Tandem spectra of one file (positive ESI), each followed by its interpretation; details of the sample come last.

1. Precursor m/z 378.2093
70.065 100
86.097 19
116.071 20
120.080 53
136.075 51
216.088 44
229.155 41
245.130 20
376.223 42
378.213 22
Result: Low-mass fragments fit 120.080 C8H10N+, 116.071 C5H10NO2+, 86.097 C5H12N+, 70.065 C4H8N+. Often a marker: 120.080 (phenylalanine immonium), 86.097 (leucine or isoleucine immonium), 70.065 (proline immonium); isomers are possible. No formula scored well. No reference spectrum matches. tR 252 s.

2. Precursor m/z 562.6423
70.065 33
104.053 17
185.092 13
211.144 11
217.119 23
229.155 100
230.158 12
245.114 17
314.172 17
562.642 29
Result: Low-mass fragments fit 70.065 C4H8N+. Often a marker: 70.065 (proline immonium); isomers are possible. No formula scored well. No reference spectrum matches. tR 250 s.

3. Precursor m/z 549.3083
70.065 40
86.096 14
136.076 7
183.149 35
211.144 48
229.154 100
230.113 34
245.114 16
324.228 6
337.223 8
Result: Low-mass fragments fit 86.096 C5H12N+, 70.065 C4H8N+. Often a marker: 70.065 (proline immonium); isomers are possible. No formula scored well. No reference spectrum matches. tR 383 s.

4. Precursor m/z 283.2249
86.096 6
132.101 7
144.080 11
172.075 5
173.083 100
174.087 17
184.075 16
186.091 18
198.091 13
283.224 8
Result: No formula scored well. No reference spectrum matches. tR 675 s.

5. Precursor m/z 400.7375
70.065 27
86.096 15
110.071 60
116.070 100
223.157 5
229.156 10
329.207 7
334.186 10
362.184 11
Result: Low-mass fragments fit 116.070 C5H10NO2+, 86.096 C5H12N+, 70.065 C4H8N+. Often a marker: 70.065 (proline immonium); isomers are possible. No formula scored well. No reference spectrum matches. tR 413 s.

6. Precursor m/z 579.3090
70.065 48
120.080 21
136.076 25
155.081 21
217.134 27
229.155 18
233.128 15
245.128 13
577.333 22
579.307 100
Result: Low-mass fragments fit 120.080 C8H10N+, 70.065 C4H8N+. Often a marker: 120.080 (phenylalanine immonium), 70.065 (proline immonium); isomers are possible. No formula scored well. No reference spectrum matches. tR 304 s.

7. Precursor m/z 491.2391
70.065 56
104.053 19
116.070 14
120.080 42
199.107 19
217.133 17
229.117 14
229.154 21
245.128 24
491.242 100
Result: Low-mass fragments fit 120.080 C8H10N+, 116.070 C5H10NO2+, 70.065 C4H8N+. Often a marker: 120.080 (phenylalanine immonium), 70.065 (proline immonium); isomers are possible. No formula scored well. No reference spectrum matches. tR 280 s.

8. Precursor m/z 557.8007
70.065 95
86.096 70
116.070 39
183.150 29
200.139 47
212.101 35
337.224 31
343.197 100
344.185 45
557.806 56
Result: Low-mass fragments fit 116.070 C5H10NO2+, 86.096 C5H12N+, 70.065 C4H8N+. Often a marker: 86.096 (leucine or isoleucine immonium), 70.065 (proline immonium); isomers are possible. No formula scored well. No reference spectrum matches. tR 422 s.

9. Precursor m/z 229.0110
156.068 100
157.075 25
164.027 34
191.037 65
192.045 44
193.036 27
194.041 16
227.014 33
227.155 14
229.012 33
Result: Ion formula probably C10H9Cl2N2+. What was isolated is the M+2 isotope of that ion. (p = 0.87). tR 566 s.

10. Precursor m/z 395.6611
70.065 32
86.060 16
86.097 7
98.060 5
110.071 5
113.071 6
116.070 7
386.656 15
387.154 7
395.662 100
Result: Low-mass fragments fit 116.070 C5H10NO2+, 113.071 C5H9N2O+, 86.097 C5H12N+, 86.060 C4H8NO+, 70.065 C4H8N+. Often a marker: 86.097 (leucine or isoleucine immonium), 70.065 (proline immonium); isomers are possible. No formula scored well. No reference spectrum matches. tR 285 s.

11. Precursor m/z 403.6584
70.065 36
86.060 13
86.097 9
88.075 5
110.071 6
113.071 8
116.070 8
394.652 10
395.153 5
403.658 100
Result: Low-mass fragments fit 116.070 C5H10NO2+, 113.071 C5H9N2O+, 88.075 C4H10NO+, 86.097 C5H12N+, 86.060 C4H8NO+, 70.065 C4H8N+. Often a marker: 86.097 (leucine or isoleucine immonium), 70.065 (proline immonium); isomers are possible. No formula scored well. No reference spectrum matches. tR 237 s.

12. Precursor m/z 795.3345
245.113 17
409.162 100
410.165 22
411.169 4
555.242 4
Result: Ion formula probably C44H52NaO12+. Another ion of the same compound would help confirm this. (p = 0.65). tR 545 s.
Annotated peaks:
  m/z 245.113 C13H18NaO3+

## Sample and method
Source: Burkholderia
MS platform: impact
Sample: medium: LB; time: 24 h; extract: solid-phase extraction
Project: Burkholderia trimethoprim LB
MassIVE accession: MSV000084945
